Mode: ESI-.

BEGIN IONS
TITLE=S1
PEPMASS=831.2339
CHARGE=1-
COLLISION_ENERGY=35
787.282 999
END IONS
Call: Best ion formula, uncertain: C39H43O20-. This scan alone may not settle the call. Much of the strong signal is not assigned to this ion. Elutes at 57.5 min.

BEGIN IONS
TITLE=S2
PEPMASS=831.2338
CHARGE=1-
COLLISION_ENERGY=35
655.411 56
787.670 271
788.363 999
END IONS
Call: Best ion formula, uncertain: C39H43O20-. This scan alone may not settle the call. Much of the strong signal is not assigned to this ion. Elutes at 57.6 min.

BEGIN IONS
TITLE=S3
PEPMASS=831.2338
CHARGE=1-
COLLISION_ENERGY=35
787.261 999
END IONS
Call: Best ion formula, uncertain: C39H43O20-. This scan alone may not settle the call. Much of the strong signal is not assigned to this ion. Elutes at 57.6 min.

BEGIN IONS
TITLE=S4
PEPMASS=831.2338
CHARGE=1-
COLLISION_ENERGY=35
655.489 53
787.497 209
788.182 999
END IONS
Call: Best ion formula, uncertain: C39H43O20-. This scan alone may not settle the call. Confidence 0.71. Elutes at 57.6 min.
Peaks:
  788.182 C36H36O20-•

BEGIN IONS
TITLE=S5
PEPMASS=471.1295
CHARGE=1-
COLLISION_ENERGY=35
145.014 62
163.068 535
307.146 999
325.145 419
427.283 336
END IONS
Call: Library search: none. Ranked ion formulas (unconfirmed): C16H29N2O10P2-, score 0.74. The first would be C16H30N2O10P2 as [M-H]-. If C16H29N2O10P2-: main product ions: 325.145 C12H27N2O4P2-, 145.014 C5H5O5-. Elutes at 57.8 min.

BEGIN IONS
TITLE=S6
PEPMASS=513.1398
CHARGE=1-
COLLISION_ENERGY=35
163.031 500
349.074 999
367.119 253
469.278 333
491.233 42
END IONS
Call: The ion is C26H25O11-. This scan alone may not settle the call. Elutes at 58.9 min.

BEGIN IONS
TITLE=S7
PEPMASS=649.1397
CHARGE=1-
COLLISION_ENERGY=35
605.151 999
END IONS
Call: Best ion formula, uncertain: C29H29O17-. Confidence 0.85. Elutes at 59.7 min.
Peaks:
  605.151 C28H29O15- (CO2 lost)
Possible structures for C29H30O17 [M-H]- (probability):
  Malonylapiin, O=C(O)CC(=O)OCC1OC(Oc2cc(O)c3c(=O)cc(-c4ccc(O)cc4)oc3c2)C(OC2OCC(O)(CO)C2O)C(O)C1O, p=9%
  Vitexin 6''-O-malonyl 2''-O-xyloside, O=C(O)CC(=O)OCC1OC(c2c(O)cc(O)c3c(=O)cc(-c4ccc(O)cc4)oc23)C(OC2OCC(O)C(O)C2O)C(O)C1O, p=4%
  other, p=87%

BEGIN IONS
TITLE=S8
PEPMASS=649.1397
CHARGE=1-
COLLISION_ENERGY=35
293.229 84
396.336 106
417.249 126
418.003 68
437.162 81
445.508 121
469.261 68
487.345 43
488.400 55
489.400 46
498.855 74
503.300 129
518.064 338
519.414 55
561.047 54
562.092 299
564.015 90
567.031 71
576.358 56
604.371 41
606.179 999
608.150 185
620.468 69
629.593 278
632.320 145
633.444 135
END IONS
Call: Best ion formula, uncertain: C29H29O17-. This scan alone may not settle the call. Much of the strong signal is not assigned to this ion. Elutes at 59.7 min.

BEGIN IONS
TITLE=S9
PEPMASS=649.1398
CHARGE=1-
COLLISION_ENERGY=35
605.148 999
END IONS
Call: Best ion formula, uncertain: C29H29O17-. This scan alone may not settle the call. Elutes at 59.9 min.

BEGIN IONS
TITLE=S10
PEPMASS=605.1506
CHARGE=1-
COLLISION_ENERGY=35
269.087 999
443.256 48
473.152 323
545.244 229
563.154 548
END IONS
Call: The ion is C28H29O15-. This scan alone may not settle the call. Much of the strong signal is not assigned to this ion. Elutes at 59.9 min.

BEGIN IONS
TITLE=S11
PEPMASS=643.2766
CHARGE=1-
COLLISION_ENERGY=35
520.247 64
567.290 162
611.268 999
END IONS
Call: Best ion formula, uncertain: C35H39N4O8-. This scan alone may not settle the call. Elutes at 60.6 min.

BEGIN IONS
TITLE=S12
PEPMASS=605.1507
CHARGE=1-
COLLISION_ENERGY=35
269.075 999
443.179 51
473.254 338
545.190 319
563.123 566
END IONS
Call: Best ion formula, uncertain: C28H29O15-. This scan alone may not settle the call. Much of the strong signal is not assigned to this ion. Elutes at 61.0 min.

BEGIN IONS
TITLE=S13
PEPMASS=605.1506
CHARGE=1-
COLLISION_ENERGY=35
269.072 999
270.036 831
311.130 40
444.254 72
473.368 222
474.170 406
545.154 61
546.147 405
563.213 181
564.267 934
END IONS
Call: The ion is C28H29O15-. This scan alone may not settle the call. Much of the strong signal is not assigned to this ion. Elutes at 61.1 min.

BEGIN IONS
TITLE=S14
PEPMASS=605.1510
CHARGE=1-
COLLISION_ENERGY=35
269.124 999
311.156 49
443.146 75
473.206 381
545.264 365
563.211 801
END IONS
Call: The ion is C28H29O15-. This scan alone may not settle the call. Much of the strong signal is not assigned to this ion. Elutes at 61.2 min.

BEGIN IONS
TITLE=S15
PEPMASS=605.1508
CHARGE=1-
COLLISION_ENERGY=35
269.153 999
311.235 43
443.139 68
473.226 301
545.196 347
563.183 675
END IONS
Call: The ion is C28H29O15-. This scan alone may not settle the call. Much of the strong signal is not assigned to this ion. Elutes at 61.3 min.

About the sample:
Listed for the study as a whole: Petroselinum crispum, blank sample
Instrument: LTQ-FT (Thermo Fisher Scientific)
This injection: tissue: shoot; organism: Petroselinum crispum; cultivar: Paramount; treatment: greenhouse grown
Project: LC-MS analysis of parsley
